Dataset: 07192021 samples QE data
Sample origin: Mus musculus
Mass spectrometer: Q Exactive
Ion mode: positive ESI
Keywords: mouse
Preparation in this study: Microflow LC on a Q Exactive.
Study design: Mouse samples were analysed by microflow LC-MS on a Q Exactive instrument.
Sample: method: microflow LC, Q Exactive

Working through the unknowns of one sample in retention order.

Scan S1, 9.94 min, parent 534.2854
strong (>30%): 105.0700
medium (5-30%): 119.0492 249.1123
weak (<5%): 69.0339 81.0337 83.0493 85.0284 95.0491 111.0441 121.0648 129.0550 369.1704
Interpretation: Tentative formulas, best first: C32H40NO6+ (100% of fragment height). If C32H40NO6+: main product ions: 249.1123 C14H17O4+, 119.0492 C8H7O+, 105.0700 C8H9+. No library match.

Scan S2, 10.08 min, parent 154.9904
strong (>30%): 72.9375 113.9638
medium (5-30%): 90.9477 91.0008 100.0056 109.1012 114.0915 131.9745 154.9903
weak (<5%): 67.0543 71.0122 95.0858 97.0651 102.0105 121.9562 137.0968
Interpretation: Reads as iron adduct ion (FeC4H7N2O+).

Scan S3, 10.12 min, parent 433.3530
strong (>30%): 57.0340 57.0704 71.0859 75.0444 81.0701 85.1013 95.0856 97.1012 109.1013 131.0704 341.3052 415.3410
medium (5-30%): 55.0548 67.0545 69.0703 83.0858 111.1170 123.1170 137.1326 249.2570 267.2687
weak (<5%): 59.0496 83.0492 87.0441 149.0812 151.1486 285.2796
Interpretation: Tentatively 3-(2,3-Dihydroxypropoxy)-2-hydroxypropyl stearate, CCCCCCCCCCCCCCCCCC(=O)OCC(O)COCC(O)CO or a related isomer (C24H48O6, [M+H]+). Class: Glycerolipids.
Peak formulas, by exact mass: 55.0548 C4H7+; 57.0340 C3H5O+; 57.0704 C4H9+; 67.0545 C5H7+; 69.0703 C5H9+; 71.0859 C5H11+; 75.0444 C3H7O2+; 81.0701 C6H9+; 83.0858 C6H11+; 85.1013 C6H13+; 87.0441 C4H7O2+; 95.0856 C7H11+; 97.1012 C7H13+; 109.1013 C8H13+; 111.1170 C8H15+; 123.1170 C9H15+; 131.0704 C6H11O3+; 137.1326 C10H17+; 151.1486 C11H19+; 267.2687 C18H35O+; 341.3052 C21H41O3+ loss of C3H8O3; 415.3410 C24H47O5+ loss of H2O
Ranked candidates for C24H48O6 [M+H]+: 3-(2,3-Dihydroxypropoxy)-2-hydroxypropyl stearate, CCCCCCCCCCCCCCCCCC(=O)OCC(O)COCC(O)CO, p=0.59; [2-(2,3-dihydroxypropoxy)-3-hydroxypropyl] octadecanoate, CCCCCCCCCCCCCCCCCC(=O)OCC(CO)OCC(O)CO, p=0.07; CCCCCCCCCCCCCCCCCC(=O)OC(CO)COCC(O)CO, p=0.06; CC(C)CCCCCCCCCCCCCCC(=O)OCC(O)COCC(O)CO, p=0.03; not listed, p=0.25

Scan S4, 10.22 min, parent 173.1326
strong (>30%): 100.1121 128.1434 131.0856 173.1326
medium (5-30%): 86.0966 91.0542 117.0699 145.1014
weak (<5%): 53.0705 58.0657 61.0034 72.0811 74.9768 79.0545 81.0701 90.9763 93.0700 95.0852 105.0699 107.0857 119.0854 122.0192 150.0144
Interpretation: Precursor loses C2H4 to 145.1014, C3H6 to 131.0856, C4H8 to 117.0699. No confident formula. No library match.

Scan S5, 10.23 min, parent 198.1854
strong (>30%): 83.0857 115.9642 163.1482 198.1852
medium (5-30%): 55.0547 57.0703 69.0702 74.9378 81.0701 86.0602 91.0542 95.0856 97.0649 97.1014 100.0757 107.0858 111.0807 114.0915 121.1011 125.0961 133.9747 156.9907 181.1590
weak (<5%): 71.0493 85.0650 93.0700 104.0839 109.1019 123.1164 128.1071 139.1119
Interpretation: Ion formula C12H24NO+; adduct and structure open. Possibly formed in the source.
Peak formulas, by exact mass: 55.0547 C4H7+; 57.0703 C4H9+; 69.0702 C5H9+; 81.0701 C6H9+; 83.0857 C6H11+; 86.0602 C4H8NO+; 91.0542 C7H7+; 95.0856 C7H11+; 97.0649 C6H9O+; 97.1014 C7H13+; 100.0757 C5H10NO+ loss of C7H14; 107.0858 C8H11+ loss of C4H13NO; 109.1019 C8H13+ loss of C4H11NO; 111.0807 C7H11O+ loss of C5H13N; 114.0915 C6H12NO+ loss of C6H12; 121.1011 C9H13+ loss of C3H11NO; 123.1164 C9H15+ loss of C3H9NO; 125.0961 C8H13O+ loss of C4H11N; 163.1482 C12H19+ loss of H2O + NH3; 181.1590 C12H21O+ loss of NH3; 198.1852 C12H24NO+ precursor

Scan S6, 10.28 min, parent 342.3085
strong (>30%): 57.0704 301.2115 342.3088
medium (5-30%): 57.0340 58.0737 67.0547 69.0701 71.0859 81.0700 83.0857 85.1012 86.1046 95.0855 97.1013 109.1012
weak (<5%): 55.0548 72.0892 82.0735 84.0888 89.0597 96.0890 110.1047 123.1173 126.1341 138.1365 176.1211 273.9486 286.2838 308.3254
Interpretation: Ion formula C21H41O3+; adduct and structure open. What was isolated is the M+1 isotope of that ion.

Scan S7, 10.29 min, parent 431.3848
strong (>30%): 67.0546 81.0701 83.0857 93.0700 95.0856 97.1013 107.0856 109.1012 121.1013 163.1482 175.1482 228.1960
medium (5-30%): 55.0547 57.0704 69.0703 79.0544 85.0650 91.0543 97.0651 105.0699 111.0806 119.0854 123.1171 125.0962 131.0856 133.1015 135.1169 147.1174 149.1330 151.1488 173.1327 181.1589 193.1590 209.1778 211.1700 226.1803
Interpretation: Tentative formulas, best first: C24H51N2O4+ (100% of fragment height). If C24H51N2O4+: assigned ions: 228.1960 C13H26NO2+, 226.1803 C13H24NO2+, 211.1700 C13H23O2+, 193.1590 C13H21O+, 181.1589 C12H21O+, 175.1482 C13H19+, 173.1327 C13H17+, 163.1482 C12H19+, 151.1488 C11H19+, 149.1330 C11H17+, 147.1174 C11H15+, 135.1169 C10H15+, 133.1015 C10H13+, 131.0856 C10H11+, 125.0962 C8H13O+, 123.1171 C9H15+, 121.1013 C9H13+, 119.0854 C9H11+, 111.0806 C7H11O+, 109.1012 C8H13+, 107.0856 C8H11+, 105.0699 C8H9+, 97.1013 C7H13+, 97.0651 C6H9O+, 95.0856 C7H11+, 93.0700 C7H9+, 91.0543 C7H7+, 85.0650 C5H9O+, 83.0857 C6H11+, 81.0701 C6H9+, 79.0544 C6H7+, 69.0703 C5H9+, 67.0546 C5H7+, 57.0704 C4H9+, 55.0547 C4H7+. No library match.

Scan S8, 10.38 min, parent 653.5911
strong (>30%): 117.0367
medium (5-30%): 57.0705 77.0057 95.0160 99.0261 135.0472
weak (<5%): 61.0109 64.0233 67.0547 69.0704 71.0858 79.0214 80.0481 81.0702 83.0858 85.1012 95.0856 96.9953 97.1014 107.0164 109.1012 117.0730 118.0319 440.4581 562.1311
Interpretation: Tentative formulas, best first: C41H81O3S+ (90% of fragment height). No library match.

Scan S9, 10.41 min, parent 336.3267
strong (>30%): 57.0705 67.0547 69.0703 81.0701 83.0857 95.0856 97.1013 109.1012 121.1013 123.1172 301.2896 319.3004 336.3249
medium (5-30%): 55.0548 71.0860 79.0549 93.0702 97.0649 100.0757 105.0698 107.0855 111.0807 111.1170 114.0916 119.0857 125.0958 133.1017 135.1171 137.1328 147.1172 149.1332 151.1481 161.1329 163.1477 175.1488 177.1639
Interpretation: Tentatively the lipid FA 22:2 amide (C22H41NO, [M+H]+).
Peak formulas, by exact mass: 55.0548 C4H7+; 57.0705 C4H9+; 67.0547 C5H7+; 69.0703 C5H9+; 71.0860 C5H11+; 79.0549 C6H7+; 81.0701 C6H9+; 83.0857 C6H11+; 93.0702 C7H9+; 95.0856 C7H11+; 97.0649 C6H9O+; 97.1013 C7H13+; 100.0757 C5H10NO+; 105.0698 C8H9+; 107.0855 C8H11+; 109.1012 C8H13+; 111.0807 C7H11O+; 111.1170 C8H15+; 114.0916 C6H12NO+; 119.0857 C9H11+; 121.1013 C9H13+; 123.1172 C9H15+; 125.0958 C8H13O+; 133.1017 C10H13+; 135.1171 C10H15+; 137.1328 C10H17+; 147.1172 C11H15+; 149.1332 C11H17+; 151.1481 C11H19+; 161.1329 C12H17+; 163.1477 C12H19+; 175.1488 C13H19+; 177.1639 C13H21+; 301.2896 C22H37+ loss of H2O + NH3; 319.3004 C22H39O+ loss of NH3; 336.3249 C22H42NO+ precursor

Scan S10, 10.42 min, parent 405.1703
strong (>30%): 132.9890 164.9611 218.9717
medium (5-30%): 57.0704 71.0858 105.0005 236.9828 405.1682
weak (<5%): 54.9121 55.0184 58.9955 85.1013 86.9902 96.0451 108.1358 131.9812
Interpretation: No confident formula. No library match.

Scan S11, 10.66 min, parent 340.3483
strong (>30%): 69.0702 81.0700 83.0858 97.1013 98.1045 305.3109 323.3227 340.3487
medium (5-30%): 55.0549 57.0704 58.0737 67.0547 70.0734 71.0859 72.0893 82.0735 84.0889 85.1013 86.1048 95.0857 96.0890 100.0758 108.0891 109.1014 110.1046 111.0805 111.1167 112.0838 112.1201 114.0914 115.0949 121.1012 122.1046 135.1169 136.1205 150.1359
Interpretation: Precursor loses NH3 to 323.3227, H2O + NH3 to 305.3109. No confident formula. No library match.

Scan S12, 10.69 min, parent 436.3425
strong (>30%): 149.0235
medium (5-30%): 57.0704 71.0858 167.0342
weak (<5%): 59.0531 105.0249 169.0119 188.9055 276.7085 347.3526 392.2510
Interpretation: C26H46NO4+; most likely C26H42O4 as [M+NH4]+. No structure assigned.
Peak formulas, by exact mass: 57.0704 C4H9+; 71.0858 C5H11+; 149.0235 C8H5O3+; 167.0342 C8H7O4+
Ranked candidates for C26H42O4 [M+NH4]+: Dinonyl phthalate, CCCCCCCCCOC(=O)c1ccccc1C(=O)OCCCCCCCCC, p=0.11; Octyl decyl phthalate, CCCCCCCCCCOC(=O)c1ccccc1C(=O)OCCCCCCCC, p=0.05; 1-O-heptyl 2-O-undecyl benzene-1,2-dicarboxylate, CCCCCCCCCCCOC(=O)c1ccccc1C(=O)OCCCCCCC, p=0.04; bis(2-ethylheptyl) benzene-1,2-dicarboxylate, CCCCCC(CC)COC(=O)c1ccccc1C(=O)OCC(CC)CCCCC, p=0.03; not listed, p=0.77

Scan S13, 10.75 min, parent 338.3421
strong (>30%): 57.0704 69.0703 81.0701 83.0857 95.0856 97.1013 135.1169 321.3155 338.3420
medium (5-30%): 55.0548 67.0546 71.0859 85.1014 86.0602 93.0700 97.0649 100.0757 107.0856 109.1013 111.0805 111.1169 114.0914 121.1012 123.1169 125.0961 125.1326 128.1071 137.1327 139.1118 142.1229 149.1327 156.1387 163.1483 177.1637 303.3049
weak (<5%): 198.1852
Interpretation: C22H44NO+; most likely C22H43NO as [M+H]+. No structure assigned. Class: Fatty Acyls.
Peak formulas, by exact mass: 55.0548 C4H7+; 57.0704 C4H9+; 67.0546 C5H7+; 69.0703 C5H9+; 71.0859 C5H11+; 81.0701 C6H9+; 83.0857 C6H11+; 85.1014 C6H13+; 86.0602 C4H8NO+; 93.0700 C7H9+; 95.0856 C7H11+; 97.0649 C6H9O+; 97.1013 C7H13+; 100.0757 C5H10NO+; 107.0856 C8H11+; 109.1013 C8H13+; 111.0805 C7H11O+; 111.1169 C8H15+; 114.0914 C6H12NO+; 121.1012 C9H13+; 123.1169 C9H15+; 125.0961 C8H13O+; 125.1326 C9H17+; 128.1071 C7H14NO+; 135.1169 C10H15+; 137.1327 C10H17+; 139.1118 C9H15O+; 142.1229 C8H16NO+; 149.1327 C11H17+; 156.1387 C9H18NO+; 163.1483 C12H19+; 177.1637 C13H21+; 198.1852 C12H24NO+; 303.3049 C22H39+ loss of H2O + NH3; 321.3155 C22H41O+ loss of NH3; 338.3420 C22H44NO+ precursor

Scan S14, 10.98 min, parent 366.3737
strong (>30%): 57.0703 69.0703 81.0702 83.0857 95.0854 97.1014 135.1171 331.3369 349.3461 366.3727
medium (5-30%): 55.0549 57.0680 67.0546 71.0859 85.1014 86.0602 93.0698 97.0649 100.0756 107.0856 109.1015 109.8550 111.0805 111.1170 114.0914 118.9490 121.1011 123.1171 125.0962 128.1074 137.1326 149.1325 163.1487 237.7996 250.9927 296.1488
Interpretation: C24H48NO+; most likely C24H47NO as [M+H]+. No structure assigned. Class: Fatty Acyls.
Peak formulas, by exact mass: 55.0549 C4H7+; 57.0703 C4H9+; 67.0546 C5H7+; 69.0703 C5H9+; 71.0859 C5H11+; 81.0702 C6H9+; 83.0857 C6H11+; 85.1014 C6H13+; 86.0602 C4H8NO+; 93.0698 C7H9+; 95.0854 C7H11+; 97.0649 C6H9O+; 97.1014 C7H13+; 100.0756 C5H10NO+; 107.0856 C8H11+; 109.1015 C8H13+; 111.0805 C7H11O+; 111.1170 C8H15+; 114.0914 C6H12NO+; 121.1011 C9H13+; 123.1171 C9H15+; 125.0962 C8H13O+; 128.1074 C7H14NO+; 135.1171 C10H15+; 137.1326 C10H17+; 149.1325 C11H17+; 163.1487 C12H19+; 331.3369 C24H43+ loss of H2O + NH3; 349.3461 C24H45O+ loss of NH3; 366.3727 C24H48NO+ precursor

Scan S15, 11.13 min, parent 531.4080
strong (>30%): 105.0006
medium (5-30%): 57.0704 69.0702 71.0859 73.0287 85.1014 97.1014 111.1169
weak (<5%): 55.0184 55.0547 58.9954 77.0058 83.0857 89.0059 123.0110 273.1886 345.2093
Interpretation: Likely CCCCCCCCCCCCOC(=O)CCSCCC(=O)OCCCCCCC(O)CCCCC or a close isomer (C30H58O5S, [M+H]+).
Peak formulas, by exact mass: 57.0704 C4H9+; 69.0702 C5H9+; 71.0859 C5H11+; 73.0287 C3H5O2+; 77.0058 C2H5OS+; 85.1014 C6H13+; 97.1014 C7H13+; 105.0006 C3H5O2S+; 111.1169 C8H15+; 123.0110 C3H7O3S+; 345.2093 C18H33O4S+
Ranked candidates for C30H58O5S [M+H]+: Didodecyl 3,3'-sulphinylbispropionate, CCCCCCCCCCCCOC(=O)CC[S+]([O-])CCC(=O)OCCCCCCCCCCCC, p=0.30; CCCCCCCCCCCCOC(=O)CCSCCC(=O)OCCCCCCC(O)CCCCC, p=0.05; CCCCCCCCCCCCOC(=O)CCSCC(O)C(=O)OCCCCCCCCCCCC, p=0.04; CC(C)CCCCCCCCCOC(=O)CC[S+]([O-])CCC(=O)OCCCCCCCCCC(C)C (in silico), p=0.03; CCCCCCCCCCCCOC(=O)CCSCCC(=O)OCCCCCCCCCCCCO (in silico), p=0.03; not listed, p=0.55
